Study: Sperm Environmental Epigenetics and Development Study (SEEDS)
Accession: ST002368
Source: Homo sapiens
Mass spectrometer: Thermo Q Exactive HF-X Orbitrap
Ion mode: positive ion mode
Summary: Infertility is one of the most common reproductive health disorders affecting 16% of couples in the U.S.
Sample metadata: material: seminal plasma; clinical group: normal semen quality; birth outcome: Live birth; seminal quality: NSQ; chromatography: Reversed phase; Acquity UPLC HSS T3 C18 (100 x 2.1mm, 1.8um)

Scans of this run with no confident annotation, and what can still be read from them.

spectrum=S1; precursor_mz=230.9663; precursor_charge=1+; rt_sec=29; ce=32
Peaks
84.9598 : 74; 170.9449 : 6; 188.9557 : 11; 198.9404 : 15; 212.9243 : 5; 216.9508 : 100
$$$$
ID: Reads as inorganic or metal-containing ion. (p = 0.80)

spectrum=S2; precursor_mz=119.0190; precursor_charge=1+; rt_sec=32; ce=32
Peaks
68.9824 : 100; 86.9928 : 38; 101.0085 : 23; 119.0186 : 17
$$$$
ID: Reads as magnesium adduct ion (MgC2H7O4+). (p = 0.69)

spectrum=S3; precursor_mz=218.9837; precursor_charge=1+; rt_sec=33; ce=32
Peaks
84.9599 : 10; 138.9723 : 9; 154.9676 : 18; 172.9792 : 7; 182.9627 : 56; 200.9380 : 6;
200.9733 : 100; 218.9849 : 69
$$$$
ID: Reads as inorganic or metal-containing ion. (p = 0.80)

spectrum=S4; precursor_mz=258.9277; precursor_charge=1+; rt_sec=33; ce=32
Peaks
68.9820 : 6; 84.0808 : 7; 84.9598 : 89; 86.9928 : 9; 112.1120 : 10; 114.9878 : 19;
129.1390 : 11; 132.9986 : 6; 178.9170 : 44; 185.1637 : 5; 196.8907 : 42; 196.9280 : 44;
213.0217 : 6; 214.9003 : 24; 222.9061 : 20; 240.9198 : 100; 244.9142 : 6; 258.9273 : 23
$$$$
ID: Reads as inorganic or metal-containing ion. (p = 0.80)

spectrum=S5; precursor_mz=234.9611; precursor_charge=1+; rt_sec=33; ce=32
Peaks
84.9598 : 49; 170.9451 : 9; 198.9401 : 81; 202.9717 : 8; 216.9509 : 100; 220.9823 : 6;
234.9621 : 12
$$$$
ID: Reads as inorganic or metal-containing ion. (p = 0.80)

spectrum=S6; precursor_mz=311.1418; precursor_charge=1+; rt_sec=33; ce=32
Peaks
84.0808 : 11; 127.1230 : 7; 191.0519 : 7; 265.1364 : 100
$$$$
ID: Mass differences fit CH2O2 to 265.1364. Fragments with one fitting formula: 127.1230 C7H15N2+, 84.0808 C5H10N+. Formula candidates: C15H23N2O3S+, score 0.49. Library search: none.

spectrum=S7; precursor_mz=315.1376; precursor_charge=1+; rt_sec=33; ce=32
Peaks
84.0809 : 10 C5H10N+; 90.9767 : 10; 127.1229 : 7 C7H15N2+; 186.9226 : 7; 195.0479 : 6 C10H11O2S+; 269.1321 : 100 C13H21N2O2S+
$$$$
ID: Tentative composition C14H23N2O4S+. (p = 0.51)

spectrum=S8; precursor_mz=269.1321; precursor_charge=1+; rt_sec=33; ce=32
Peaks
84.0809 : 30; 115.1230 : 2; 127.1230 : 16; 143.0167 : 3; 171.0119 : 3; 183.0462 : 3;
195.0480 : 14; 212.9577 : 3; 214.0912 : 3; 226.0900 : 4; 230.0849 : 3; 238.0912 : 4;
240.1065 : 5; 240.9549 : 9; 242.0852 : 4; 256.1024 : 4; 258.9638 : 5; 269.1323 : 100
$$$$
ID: Mass differences fit CH5N to 238.0912. Fragments with one fitting formula: 127.1230 C7H15N2+, 115.1230 C6H15N2+, 84.0809 C5H10N+. Formula candidates: C13H21N2O2S+, score 0.31. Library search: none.

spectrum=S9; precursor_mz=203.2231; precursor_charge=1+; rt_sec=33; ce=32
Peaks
84.0810 : 5 C5H10N+; 112.1122 : 67; 129.1388 : 100 C7H17N2+; 203.2233 : 20 C10H27N4+ precursor
$$$$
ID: Likely formula C10H26N4 ([M+H]+, ion C10H27N4+). Class: Organonitrogen compounds. (p = 1.00).
Possible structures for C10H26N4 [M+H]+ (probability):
Spermine, NCCCNCCCCNCCCN (30%)
something else (70%)

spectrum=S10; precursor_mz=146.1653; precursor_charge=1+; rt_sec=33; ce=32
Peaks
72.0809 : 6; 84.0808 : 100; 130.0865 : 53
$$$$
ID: [M+H]+ of C7H19N3: spermidine, NCCCCNCCCN. Much of the strong signal is not assigned to this ion.

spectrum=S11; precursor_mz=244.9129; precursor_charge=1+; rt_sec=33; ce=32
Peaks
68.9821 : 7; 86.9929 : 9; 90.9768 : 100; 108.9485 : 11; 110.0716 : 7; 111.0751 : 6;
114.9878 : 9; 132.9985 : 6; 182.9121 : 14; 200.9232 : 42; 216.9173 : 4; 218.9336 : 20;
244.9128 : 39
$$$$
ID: Reads as inorganic or metal-containing ion. (p = 0.65) The spectrum may be mixed.

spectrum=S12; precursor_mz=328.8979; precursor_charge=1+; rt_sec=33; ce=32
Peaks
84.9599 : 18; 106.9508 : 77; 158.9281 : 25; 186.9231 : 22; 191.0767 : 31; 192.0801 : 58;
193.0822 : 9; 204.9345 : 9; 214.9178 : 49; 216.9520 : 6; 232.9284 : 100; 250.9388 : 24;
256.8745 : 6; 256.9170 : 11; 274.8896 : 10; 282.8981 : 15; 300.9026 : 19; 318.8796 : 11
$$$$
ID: Reads as inorganic or metal-containing ion. (p = 0.65) The spectrum may be mixed.

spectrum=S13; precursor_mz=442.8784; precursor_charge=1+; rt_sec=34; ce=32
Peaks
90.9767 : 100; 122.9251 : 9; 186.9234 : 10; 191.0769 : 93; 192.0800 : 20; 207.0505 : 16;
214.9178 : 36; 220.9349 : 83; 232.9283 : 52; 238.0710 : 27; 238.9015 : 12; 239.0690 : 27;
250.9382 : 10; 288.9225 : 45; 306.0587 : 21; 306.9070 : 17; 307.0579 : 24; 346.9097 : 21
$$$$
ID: Reads as inorganic or metal-containing ion. (p = 0.65)

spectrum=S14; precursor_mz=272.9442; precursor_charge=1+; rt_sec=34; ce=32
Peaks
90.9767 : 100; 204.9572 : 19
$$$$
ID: Reads as inorganic or metal-containing ion. (p = 0.80)

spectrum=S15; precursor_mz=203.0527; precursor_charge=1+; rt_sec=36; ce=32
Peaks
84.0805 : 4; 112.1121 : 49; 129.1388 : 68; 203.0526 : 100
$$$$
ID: No confident formula. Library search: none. The spectrum may be mixed.

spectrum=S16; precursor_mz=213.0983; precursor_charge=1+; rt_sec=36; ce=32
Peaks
110.0715 : 100 C5H8N3+; 138.0665 : 5 C6H8N3O+; 195.0905 : 7; 196.0481 : 11
$$$$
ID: Tentatively Histidylglycine, NC(Cc1c[nH]cn1)C(=O)NCC(=O)O or a related isomer (C8H12N4O3, [M+H]+). Class: Carboxylic acids and derivatives. (p = 0.67) The spectrum may be mixed.
Possible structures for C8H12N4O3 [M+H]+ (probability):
Histidylglycine, NC(Cc1c[nH]cn1)C(=O)NCC(=O)O (67%)
something else (33%)

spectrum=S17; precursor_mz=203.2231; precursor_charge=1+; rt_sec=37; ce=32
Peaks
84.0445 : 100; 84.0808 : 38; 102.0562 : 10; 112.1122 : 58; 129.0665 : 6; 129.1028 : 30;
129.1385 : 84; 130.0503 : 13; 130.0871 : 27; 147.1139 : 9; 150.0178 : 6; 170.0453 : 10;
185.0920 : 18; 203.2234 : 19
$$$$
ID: Fragments with one fitting formula: 129.1385 C7H17N2+. No confident formula. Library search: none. The spectrum may be mixed.

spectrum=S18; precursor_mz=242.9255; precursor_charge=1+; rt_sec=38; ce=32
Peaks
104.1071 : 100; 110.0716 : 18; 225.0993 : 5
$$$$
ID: Reads as salt cluster ion (C3H3O6Na3K+). A better scan would help confirm this. (p = 0.95)

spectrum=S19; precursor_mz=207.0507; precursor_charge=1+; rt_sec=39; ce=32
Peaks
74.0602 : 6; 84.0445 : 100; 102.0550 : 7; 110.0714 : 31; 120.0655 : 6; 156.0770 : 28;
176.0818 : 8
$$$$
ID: Tentative composition C7H11O7+. A better scan would help confirm this. Much of the strong signal is not assigned to this ion.

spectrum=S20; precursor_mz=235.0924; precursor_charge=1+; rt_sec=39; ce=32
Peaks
60.0447 : 28 C2H6NO+; 84.0445 : 34 C4H6NO+; 88.0394 : 12 C3H6NO2+; 106.0500 : 100 C3H8NO3+; 126.0551 : 5 C6H8NO2+; 130.0501 : 28 C5H8NO3+;
172.0606 : 18 C7H10NO4+; 217.0820 : 12 C8H13N2O5+; 218.0661 : 11 C8H12NO6+; 235.0927 : 18 C8H15N2O6+ precursor
$$$$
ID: Likely NC(CCC(=O)NC(CO)C(=O)O)C(=O)O (C8H14N2O6, [M+H]+). Class: Carboxylic acids and derivatives. (p = 0.77).
Possible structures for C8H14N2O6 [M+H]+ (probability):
NC(CCC(=O)NC(CO)C(=O)O)C(=O)O (77%)
something else (23%)

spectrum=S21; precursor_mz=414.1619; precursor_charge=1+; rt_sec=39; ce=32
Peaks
84.0445 : 7 C4H6NO+; 102.0550 : 7 C4H8NO2+; 110.0715 : 57 C5H8N3+; 156.0770 : 100 C6H10N3O2+; 231.0952 : 4; 249.0996 : 6;
267.1103 : 8; 285.1208 : 5; 396.1517 : 29 C16H22N5O7+; 414.1619 : 23 C16H24N5O8+ precursor
$$$$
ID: Tentatively NC(CCC(=O)O)C(=O)NC(CCC(=O)O)C(=O)NC(Cc1cnc[nH]1)C(=O)O or a related isomer (C16H23N5O8, [M+H]+). Class: Polypeptides. (p = 0.64).
Possible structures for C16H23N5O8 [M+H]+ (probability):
NC(CCC(=O)O)C(=O)NC(CCC(=O)O)C(=O)NC(Cc1cnc[nH]1)C(=O)O (64%)
something else (36%)

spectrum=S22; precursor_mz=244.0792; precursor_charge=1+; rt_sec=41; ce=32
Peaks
61.0153 : 1; 61.0233 : 1; 70.0288 : 1 C3H4NO+; 74.0234 : 1 C2H4NO2+; 84.0449 : 1 C4H6NO+; 110.0714 : 1;
124.0371 : 1 C4H7NNaO2+; 130.0495 : 1 C5H8NO3+; 143.0312 : 1 C4H8NaO4+; 225.0989 : 1; 226.0686 : 12 C8H13NNaO5+; 244.0792 : 100 C8H15NNaO6+ precursor
$$$$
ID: Tentatively N-Acetyl-D-Mannosamine, CC(=O)NC(C=O)C(O)C(O)C(O)CO (C8H15NO6, [M+Na]+). Class: Organooxygen compounds. (p = 0.67).
Possible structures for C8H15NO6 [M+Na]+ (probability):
N-Acetyl-D-Mannosamine, CC(=O)NC(C=O)C(O)C(O)C(O)CO (67%)
N-acetylglucosamine, CC(=O)NC1C(O)OC(CO)C(O)C1O (7%)
something else (26%)

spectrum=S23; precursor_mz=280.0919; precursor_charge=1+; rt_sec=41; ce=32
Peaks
86.0963 : 10 C5H12N+; 104.1070 : 55 C5H14NO+ choline; 221.0185 : 100 C5H11NaO6P+; 280.0917 : 57 C8H20NNaO6P+ precursor
$$$$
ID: Likely Glycero-3-phosphocholine, C[N+](C)(C)CCOP(=O)([O-])OCC(O)CO (C8H20NO6P, [M+Na]+). Class: Glycerophospholipids. (p = 0.80).
Possible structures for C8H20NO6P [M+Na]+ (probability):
Glycero-3-phosphocholine, C[N+](C)(C)CCOP(=O)([O-])OCC(O)CO (80%)
something else (20%)

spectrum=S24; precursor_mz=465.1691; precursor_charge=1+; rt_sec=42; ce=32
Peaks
226.0711 : 4 C10H12NO5+; 244.0792 : 100 C8H15NNaO6+
$$$$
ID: Tentative composition C16H30N2NaO12+. (p = 0.81)

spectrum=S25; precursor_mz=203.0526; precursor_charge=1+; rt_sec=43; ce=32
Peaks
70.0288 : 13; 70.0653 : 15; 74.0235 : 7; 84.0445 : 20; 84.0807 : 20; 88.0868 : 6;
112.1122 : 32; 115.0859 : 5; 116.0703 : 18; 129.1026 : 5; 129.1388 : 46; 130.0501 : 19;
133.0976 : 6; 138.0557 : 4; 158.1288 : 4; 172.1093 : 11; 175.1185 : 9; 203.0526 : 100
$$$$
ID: Fragments with one fitting formula: 130.0501 C5H8NO3+, 84.0445 C4H6NO+, 74.0235 C2H4NO2+, 70.0288 C3H4NO+. No confident formula. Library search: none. The spectrum may be mixed.
